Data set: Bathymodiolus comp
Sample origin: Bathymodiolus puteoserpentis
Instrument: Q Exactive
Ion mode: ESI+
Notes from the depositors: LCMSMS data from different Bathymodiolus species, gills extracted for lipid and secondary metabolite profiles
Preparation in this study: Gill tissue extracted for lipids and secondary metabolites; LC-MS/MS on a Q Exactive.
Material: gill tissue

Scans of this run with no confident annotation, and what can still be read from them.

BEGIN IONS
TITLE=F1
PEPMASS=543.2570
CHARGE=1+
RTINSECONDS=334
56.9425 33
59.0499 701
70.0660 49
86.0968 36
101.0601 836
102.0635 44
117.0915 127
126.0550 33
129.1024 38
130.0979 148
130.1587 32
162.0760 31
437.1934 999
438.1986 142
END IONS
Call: By mass alone: 130.0979 C5H12N3O+, 117.0915 C6H13O2+, 101.0601 C5H9O2+. No formula scored well. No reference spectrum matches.

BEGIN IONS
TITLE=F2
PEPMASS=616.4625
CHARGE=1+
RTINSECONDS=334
57.0342 63 C3H5O+
59.0500 999 C3H7O+
115.0758 35
117.0911 270 C6H13O2+
119.0866 34
175.1337 42 C9H19O3+
541.6169 42
548.5888 35
END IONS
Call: Tentatively PPG (10), CC(O)COC(C)COC(C)COC(C)COC(C)COC(C)COC(C)COC(C)COC(C)COC(C)CO (C30H62O11, [M+NH4]+). Likely class: Organooxygen compounds. Confidence 0.58.
Chance of each structure for C30H62O11 [M+NH4]+: PPG (10), CC(O)COC(C)COC(C)COC(C)COC(C)COC(C)COC(C)COC(C)COC(C)COC(C)CO 58%; CC(O)COC(C)COC(C)COC(C)COC(C)COCC(C)OCC(C)OCC(C)OCC(C)OCC(C)O 6%; not listed 36%

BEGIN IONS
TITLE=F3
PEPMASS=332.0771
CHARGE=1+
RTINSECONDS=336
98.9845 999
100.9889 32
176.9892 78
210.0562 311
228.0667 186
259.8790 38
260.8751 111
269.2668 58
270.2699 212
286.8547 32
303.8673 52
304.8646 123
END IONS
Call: Ranked ion formulas (unconfirmed): C11H19NNaO7S+ (score 0.11, explains 49%). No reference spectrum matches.

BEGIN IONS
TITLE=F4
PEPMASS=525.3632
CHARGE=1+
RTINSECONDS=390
59.0498 124 C3H7O+
101.0601 999 C5H9O2+
END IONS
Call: Ion formula probably C26H53O10+. Confidence 0.51.
Chance of each structure for C26H52O10 [M+H]+: CC(=O)OCCCOCCCOCCCOCCCOCCCOCCCOCCCOCCCO 29%; not listed 71%

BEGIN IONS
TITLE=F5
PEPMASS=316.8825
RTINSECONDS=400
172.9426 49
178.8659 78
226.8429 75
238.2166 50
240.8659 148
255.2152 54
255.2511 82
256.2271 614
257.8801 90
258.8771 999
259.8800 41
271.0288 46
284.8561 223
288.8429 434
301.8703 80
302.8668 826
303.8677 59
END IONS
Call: Likely inorganic or metal-containing ion. Confidence 0.80.

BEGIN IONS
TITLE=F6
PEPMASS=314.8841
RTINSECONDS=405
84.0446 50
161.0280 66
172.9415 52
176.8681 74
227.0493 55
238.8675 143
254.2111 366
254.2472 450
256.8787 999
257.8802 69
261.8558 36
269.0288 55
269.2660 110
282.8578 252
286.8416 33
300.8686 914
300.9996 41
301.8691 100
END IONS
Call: Likely inorganic or metal-containing ion. Confidence 0.80.

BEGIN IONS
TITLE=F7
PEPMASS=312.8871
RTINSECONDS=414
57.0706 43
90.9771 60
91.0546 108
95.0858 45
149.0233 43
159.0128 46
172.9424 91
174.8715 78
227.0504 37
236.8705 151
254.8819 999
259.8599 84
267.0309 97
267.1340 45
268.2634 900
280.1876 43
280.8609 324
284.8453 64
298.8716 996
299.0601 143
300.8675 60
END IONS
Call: Likely inorganic or metal-containing ion. Confidence 0.80.

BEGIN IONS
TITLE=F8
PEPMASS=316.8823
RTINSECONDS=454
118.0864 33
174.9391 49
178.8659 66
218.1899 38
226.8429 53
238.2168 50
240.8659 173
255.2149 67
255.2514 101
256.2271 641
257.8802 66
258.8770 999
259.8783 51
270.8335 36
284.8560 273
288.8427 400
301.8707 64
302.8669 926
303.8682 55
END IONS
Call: Likely inorganic or metal-containing ion. Confidence 0.80.

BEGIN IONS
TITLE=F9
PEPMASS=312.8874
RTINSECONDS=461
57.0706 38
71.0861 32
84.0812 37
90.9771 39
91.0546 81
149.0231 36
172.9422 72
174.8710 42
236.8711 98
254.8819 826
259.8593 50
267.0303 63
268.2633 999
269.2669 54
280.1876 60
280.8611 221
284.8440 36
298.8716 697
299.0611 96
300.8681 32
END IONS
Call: Likely inorganic or metal-containing ion. Confidence 0.80.

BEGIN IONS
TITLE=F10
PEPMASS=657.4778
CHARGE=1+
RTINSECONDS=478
57.0343 59 C3H5O+
59.0500 999 C3H7O+
85.8796 33
117.0914 169 C6H13O2+
268.2631 134
329.3156 37
424.3586 31
495.1296 33
END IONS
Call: Likely PPG (11), CC(O)COC(C)COC(C)COC(C)COC(C)COC(C)COC(C)COC(C)COC(C)COC(C)COC(C)CO (C33H68O12, [M+H]+). Likely class: Organooxygen compounds. Confidence 0.90.
Chance of each structure for C33H68O12 [M+H]+: PPG (11), CC(O)COC(C)COC(C)COC(C)COC(C)COC(C)COC(C)COC(C)COC(C)COC(C)COC(C)CO 90%; not listed 10%

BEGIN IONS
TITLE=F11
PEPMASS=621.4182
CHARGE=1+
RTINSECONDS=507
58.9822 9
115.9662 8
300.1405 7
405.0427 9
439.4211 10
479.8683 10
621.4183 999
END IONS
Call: The ion is C30H62NaO11+. Another ion of the same compound would help confirm this.

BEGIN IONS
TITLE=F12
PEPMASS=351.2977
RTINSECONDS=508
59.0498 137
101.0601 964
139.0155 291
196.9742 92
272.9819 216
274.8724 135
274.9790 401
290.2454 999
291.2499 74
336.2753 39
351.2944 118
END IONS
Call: By mass alone: 101.0601 C5H9O2+, 59.0498 C3H7O+. No formula scored well. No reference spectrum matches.

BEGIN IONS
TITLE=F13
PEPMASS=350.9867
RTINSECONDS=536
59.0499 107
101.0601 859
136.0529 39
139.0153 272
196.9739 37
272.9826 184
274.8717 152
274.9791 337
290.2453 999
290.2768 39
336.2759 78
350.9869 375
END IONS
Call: By mass alone: 101.0601 C5H9O2+, 59.0499 C3H7O+. No formula scored well. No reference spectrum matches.

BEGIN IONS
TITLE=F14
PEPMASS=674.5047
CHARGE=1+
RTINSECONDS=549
57.0345 151 C3H5O+
59.0502 999 C3H7O+
106.9878 30
115.0765 31
117.0918 283 C6H13O2+
123.1654 33
175.1347 34
577.5121 33
587.0901 31
END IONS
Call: Tentatively PPG (11), CC(O)COC(C)COC(C)COC(C)COC(C)COC(C)COC(C)COC(C)COC(C)COC(C)COC(C)CO (C33H68O12, [M+NH4]+). Another ion of the same compound would help confirm this. Confidence 0.54.

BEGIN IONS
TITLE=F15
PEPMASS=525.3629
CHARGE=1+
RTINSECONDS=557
59.0499 149 C3H7O+
101.0600 999 C5H9O2+
END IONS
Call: Ion formula probably C26H53O10+. Confidence 0.90.
